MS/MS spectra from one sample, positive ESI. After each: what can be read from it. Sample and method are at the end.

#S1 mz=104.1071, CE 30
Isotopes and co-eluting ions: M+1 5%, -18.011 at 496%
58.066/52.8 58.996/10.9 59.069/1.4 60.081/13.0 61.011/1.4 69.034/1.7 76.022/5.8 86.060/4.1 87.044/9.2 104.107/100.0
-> Neutral losses: C2H6O to 58.066. C5H14NO, seen as [M]+; assigned to Choline, C[N+](C)(C)CCO. A better scan would help confirm this. It comes off at 3.8 min.
Possible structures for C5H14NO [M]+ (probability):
Choline, C[N+](C)(C)CCO 0.91
something else 0.09

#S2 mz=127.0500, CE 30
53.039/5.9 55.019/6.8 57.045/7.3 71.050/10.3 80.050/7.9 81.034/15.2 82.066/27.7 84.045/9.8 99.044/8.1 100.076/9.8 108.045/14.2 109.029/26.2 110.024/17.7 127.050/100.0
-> Neutral losses: NH3 to 110.024, HNCO to 84.045. Likely formula C5H6N2O2 ([M+H]+, ion C5H7N2O2+). The spectrum may be mixed. It comes off at 3.8 min.

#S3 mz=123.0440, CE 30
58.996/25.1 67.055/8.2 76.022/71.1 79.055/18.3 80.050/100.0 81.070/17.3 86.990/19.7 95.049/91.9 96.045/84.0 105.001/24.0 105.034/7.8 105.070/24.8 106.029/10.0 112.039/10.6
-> Neutral losses: CO to 95.049. Peaks explained: 105.034 C7H5O+, 95.049 C6H7O+, 79.055 C6H7+, 67.055 C5H7+. Likely formula C7H6O2 ([M+H]+, ion C7H7O2+). The spectrum may be mixed. It comes off at 3.8 min.

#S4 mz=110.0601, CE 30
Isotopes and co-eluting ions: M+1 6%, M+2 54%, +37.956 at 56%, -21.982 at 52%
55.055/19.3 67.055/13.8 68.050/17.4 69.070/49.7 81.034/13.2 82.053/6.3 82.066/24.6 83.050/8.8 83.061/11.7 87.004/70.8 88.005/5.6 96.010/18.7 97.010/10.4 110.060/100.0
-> Neutral losses: HCN to 83.050, CO to 82.066, C2H2O to 68.050, HNCO to 67.055. Ion formula C6H8NO+; adduct and structure open. This ion alone may not settle the call. It comes off at 3.8 min.

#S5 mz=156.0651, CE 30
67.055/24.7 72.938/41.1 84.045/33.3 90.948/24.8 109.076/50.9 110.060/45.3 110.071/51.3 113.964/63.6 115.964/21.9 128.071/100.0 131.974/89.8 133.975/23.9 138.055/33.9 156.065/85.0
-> Neutral losses: H2O to 138.055, CO to 128.071, CH2O2 to 110.060. Ion formula C7H10NO3+; adduct and structure open. This ion alone may not settle the call. The spectrum may be mixed. It comes off at 3.8 min.

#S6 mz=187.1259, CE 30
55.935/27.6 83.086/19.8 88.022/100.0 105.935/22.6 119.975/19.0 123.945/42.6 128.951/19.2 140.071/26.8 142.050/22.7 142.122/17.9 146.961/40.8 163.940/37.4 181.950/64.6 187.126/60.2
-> Tentative composition C9H19N2S+. This spectrum alone may not be enough to confirm it. Some main peaks are unassigned, so the spectrum may be mixed. The spectrum may be mixed. It comes off at 3.8 min.

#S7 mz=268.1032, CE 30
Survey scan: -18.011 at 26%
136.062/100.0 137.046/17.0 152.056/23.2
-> Neutral losses: C5H8O4 to 136.062. Main product ions: 152.056 C5H6N5O+, 137.046 C5H5N4O+, 136.062 C5H6N5+. [M+H]+ of C10H13N5O4; best candidate, uncertain: Adenosine, Nc1ncnc2c1ncn2C1OC(CO)C(O)C1O. It comes off at 3.8 min.
Possible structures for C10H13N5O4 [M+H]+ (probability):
Adenosine, Nc1ncnc2c1ncn2C1OC(CO)C(O)C1O 0.67
something else 0.33

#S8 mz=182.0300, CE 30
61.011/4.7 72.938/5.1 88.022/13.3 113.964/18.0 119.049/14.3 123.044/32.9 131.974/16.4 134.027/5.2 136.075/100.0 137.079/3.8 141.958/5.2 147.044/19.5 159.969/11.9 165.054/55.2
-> Tentative composition C5H12NO2S2+. A better scan would help confirm this. Some main peaks are unassigned, so the spectrum may be mixed. The spectrum may be mixed. It comes off at 3.8 min.

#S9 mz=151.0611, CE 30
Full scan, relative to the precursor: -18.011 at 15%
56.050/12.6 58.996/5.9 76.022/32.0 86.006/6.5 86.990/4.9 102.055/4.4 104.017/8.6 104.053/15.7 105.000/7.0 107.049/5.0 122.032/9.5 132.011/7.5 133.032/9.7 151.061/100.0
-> Tentative composition C6H7N4O+. This spectrum alone may not be enough to confirm it. It comes off at 3.8 min.

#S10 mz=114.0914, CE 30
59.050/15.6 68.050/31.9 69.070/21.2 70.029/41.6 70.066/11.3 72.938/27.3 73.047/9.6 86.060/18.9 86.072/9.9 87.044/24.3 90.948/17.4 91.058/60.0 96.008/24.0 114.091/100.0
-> Neutral losses: C2H4 to 86.060, CH3NO to 69.070, C2H6O to 68.050. Fragments: 86.060 C4H8NO+, 70.029 C3H4NO+, 69.070 C5H9+, 68.050 C4H6N+. Likely formula C6H11NO ([M+H]+, ion C6H12NO+). The spectrum may be mixed. It comes off at 3.8 min.

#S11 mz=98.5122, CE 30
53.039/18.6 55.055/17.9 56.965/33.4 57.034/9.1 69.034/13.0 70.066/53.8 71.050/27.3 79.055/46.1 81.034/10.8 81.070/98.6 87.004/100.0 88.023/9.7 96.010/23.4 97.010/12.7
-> No annotation. The spectrum may be mixed. It comes off at 3.8 min.

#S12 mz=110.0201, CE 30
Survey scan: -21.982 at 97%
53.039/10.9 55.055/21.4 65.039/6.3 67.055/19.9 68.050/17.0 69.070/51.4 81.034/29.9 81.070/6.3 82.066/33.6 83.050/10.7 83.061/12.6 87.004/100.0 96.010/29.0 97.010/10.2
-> Low-mass fragments fit 65.039 C5H5+. It comes off at 3.8 min.

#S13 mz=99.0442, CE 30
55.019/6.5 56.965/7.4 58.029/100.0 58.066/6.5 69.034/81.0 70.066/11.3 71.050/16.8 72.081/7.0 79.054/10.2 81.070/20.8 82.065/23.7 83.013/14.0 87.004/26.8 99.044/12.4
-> Neutral losses: CH2O to 69.034. Low-mass fragments fit 83.013 C4H3O2+, 71.050 C4H7O+, 69.034 C4H5O+, 58.029 C2H4NO+, 55.019 C3H3O+. The spectrum may be mixed. It comes off at 3.8 min.

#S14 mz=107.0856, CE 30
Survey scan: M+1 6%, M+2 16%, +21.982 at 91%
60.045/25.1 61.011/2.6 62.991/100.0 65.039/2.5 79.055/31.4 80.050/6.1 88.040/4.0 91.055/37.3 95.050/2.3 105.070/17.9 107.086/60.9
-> Neutral losses: C2H4 to 79.055. Assigned ions: 91.055 C7H7+, 79.055 C6H7+. Ion formula C8H11+; adduct and structure open. It comes off at 3.8 min.

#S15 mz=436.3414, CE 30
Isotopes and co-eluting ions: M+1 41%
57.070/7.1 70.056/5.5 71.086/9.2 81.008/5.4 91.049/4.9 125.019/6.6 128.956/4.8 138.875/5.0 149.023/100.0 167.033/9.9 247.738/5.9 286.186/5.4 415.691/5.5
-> Likely Diisononyl phthalate, CC(C)CCCCCCOC(=O)c1ccccc1C(=O)OCCCCCCC(C)C or a close isomer (C26H42O4, [M+NH4]+). A better scan would help confirm this. It comes off at 3.8 min.
Possible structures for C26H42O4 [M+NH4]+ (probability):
Diisononyl phthalate, CC(C)CCCCCCOC(=O)c1ccccc1C(=O)OCCCCCCC(C)C 0.75
Bis(3,5,5-trimethylhexyl) phthalate, CC(CCOC(=O)c1ccccc1C(=O)OCCC(C)CC(C)(C)C)CC(C)(C)C 0.05
Dinonyl phthalate, CCCCCCCCCOC(=O)c1ccccc1C(=O)OCCCCCCCCC 0.03
something else 0.17

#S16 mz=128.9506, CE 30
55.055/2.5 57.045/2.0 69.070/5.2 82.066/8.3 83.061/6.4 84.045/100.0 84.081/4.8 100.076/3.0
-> Tentative composition C2H3Cl2O2+. This spectrum alone may not be enough to confirm it. Some main peaks are unassigned, so the spectrum may be mixed. The spectrum may be mixed. It comes off at 3.8 min.

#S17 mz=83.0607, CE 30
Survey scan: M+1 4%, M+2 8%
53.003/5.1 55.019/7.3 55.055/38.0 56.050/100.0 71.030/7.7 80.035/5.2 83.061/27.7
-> Neutral losses: HCN to 56.050. Tentative composition C4H7N2+. It comes off at 3.8 min.
Possible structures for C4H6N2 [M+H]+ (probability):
Fomepizole, Cc1cn[nH]c1 0.10
4-methylimidazole, Cc1cnc[nH]1 0.07
1-Methylimidazole, Cn1ccnc1 0.05
2-Methylimidazole, Cc1ncc[nH]1 0.04
something else 0.74

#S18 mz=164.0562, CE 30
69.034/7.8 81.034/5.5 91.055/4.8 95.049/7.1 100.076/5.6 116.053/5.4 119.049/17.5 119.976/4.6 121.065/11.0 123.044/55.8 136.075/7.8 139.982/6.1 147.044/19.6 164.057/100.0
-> Tentative composition C6H6N5O+. This spectrum alone may not be enough to confirm it. The spectrum may be mixed. It comes off at 3.8 min.

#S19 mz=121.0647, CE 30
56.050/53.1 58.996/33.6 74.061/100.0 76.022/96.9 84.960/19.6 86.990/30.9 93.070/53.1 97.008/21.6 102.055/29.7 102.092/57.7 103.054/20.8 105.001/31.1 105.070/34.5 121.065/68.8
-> Neutral losses: CO to 93.070. Tentative composition C8H9O+. This spectrum alone may not be enough to confirm it. The spectrum may be mixed. It comes off at 3.8 min.

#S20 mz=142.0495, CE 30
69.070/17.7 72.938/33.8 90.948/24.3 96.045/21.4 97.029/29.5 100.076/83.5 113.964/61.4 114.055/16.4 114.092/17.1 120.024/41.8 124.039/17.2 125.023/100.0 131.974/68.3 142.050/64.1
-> Neutral losses: NH3 to 125.023. Assigned ions: 125.023 C6H5O3+, 97.029 C5H5O2+, 96.045 C5H6NO+. Tentative composition C6H8NO3+. The spectrum may be mixed. It comes off at 3.8 min.

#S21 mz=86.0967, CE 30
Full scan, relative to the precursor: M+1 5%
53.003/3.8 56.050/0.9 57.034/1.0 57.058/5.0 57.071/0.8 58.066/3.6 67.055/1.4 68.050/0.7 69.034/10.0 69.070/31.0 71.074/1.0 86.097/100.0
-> Neutral losses: NH3 to 69.070, C2H4 to 58.066. Main product ions: 69.070 C5H9+, 58.066 C3H8N+. Likely formula C5H11N ([M+H]+, ion C5H12N+). It comes off at 3.8 min.
Possible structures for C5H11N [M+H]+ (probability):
pentan-2-imine, CCCC(C)=N 0.15
Piperidine, C1CCNCC1 0.10
something else 0.75

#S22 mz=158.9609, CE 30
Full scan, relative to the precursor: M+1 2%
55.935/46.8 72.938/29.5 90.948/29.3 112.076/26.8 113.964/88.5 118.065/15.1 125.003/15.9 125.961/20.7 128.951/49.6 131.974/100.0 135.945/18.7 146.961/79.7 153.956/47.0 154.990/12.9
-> Likely inorganic or metal-containing ion. It comes off at 3.8 min.

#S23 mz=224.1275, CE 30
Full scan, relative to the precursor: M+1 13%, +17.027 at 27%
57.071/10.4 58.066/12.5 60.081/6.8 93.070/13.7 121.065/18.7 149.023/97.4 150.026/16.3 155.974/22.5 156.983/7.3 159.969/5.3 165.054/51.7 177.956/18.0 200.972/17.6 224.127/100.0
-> Neutral losses: C3H9N to 165.054. Peaks explained: 165.054 C9H9O3+, 121.065 C8H9O+. Tentative composition C12H18NO3+. It comes off at 3.8 min.

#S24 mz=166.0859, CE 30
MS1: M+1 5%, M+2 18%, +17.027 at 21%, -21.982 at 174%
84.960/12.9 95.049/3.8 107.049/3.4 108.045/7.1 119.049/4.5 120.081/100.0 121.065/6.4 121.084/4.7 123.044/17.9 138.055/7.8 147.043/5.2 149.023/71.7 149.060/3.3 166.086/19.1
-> Neutral losses: CH2O2 to 120.081. Assigned ions: 138.055 C7H8NO2+, 123.044 C7H7O2+, 120.081 C8H10N+. Likely Phenylalanine, NC(Cc1ccccc1)C(=O)O (C9H11NO2, [M+H]+). It comes off at 3.8 min.
Possible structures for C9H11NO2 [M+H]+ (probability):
Phenylalanine, NC(Cc1ccccc1)C(=O)O 0.84
something else 0.16

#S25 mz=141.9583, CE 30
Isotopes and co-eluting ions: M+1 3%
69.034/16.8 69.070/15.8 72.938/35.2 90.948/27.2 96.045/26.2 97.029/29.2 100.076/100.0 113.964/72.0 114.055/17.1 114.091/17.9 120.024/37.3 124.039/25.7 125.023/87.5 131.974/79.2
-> Neutral losses: CO to 113.964. It comes off at 3.8 min.

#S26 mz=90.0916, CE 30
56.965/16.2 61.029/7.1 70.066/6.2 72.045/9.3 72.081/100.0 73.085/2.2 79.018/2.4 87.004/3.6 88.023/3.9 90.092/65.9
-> Neutral losses: H2O to 72.081. [M+H]+ of C4H11NO; best candidate, uncertain: Dimethylethanolamine, CN(C)CCO. Likely class: Organonitrogen compounds. The spectrum may be mixed. It comes off at 3.8 min.
Possible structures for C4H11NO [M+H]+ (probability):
Dimethylethanolamine, CN(C)CCO 0.57
something else 0.43

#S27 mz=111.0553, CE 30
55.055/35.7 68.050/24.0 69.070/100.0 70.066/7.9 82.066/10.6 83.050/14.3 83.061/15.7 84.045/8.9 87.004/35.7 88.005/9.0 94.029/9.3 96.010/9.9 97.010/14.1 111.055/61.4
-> Tentative composition C5H7N2O+. This spectrum alone may not be enough to confirm it. The spectrum may be mixed. It comes off at 3.8 min.

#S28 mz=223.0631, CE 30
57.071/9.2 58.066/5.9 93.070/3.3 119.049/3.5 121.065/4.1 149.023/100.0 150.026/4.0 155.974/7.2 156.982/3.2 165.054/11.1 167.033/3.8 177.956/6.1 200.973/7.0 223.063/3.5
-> Low-mass fragments fit 58.066 C3H8N+, 57.071 C4H9+. The spectrum may be mixed. It comes off at 3.8 min.

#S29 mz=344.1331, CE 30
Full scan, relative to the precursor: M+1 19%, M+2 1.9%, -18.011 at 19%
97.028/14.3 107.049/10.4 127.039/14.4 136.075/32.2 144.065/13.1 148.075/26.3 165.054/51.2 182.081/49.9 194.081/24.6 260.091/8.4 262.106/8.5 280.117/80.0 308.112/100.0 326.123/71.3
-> Neutral losses: H2O to 326.123, 2 H2O to 308.112, CH2O2 + H2O to 280.117, C6H10O5 to 182.081. Fragments: 308.112 C15H18NO6+, 280.117 C14H18NO5+. Likely N-Fructosyl tyrosine, O=C(O)C(Cc1ccc(O)cc1)NCC1(O)OC(CO)C(O)C1O or a close isomer (C15H21NO8, [M+H]+). Likely class: Carboxylic acids and derivatives. It comes off at 3.9 min.
Possible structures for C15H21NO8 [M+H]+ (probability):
N-(1-deoxy-fructopyranos-1-yl)-tyrosine betaine, O=C(O)C(Cc1ccc(O)cc1)NCC1(O)OCC(O)C(O)C1O 0.18
N-Fructosyl tyrosine, O=C(O)C(Cc1ccc(O)cc1)NCC1(O)OC(CO)C(O)C1O 0.17
O=C(O)C(Cc1ccc(O)cc1)NCC(=O)C(O)C(O)C(O)CO 0.03
something else 0.62

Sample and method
Sample origin: Mus musculus
Acquired on: Thermo Q Exactive Orbitrap
Run details: treatment: unilateral ischemia-reperfusion (UIR); time: day 21 after surgery; method: positive mode; material: kidney; strain: C57BL/6
Title: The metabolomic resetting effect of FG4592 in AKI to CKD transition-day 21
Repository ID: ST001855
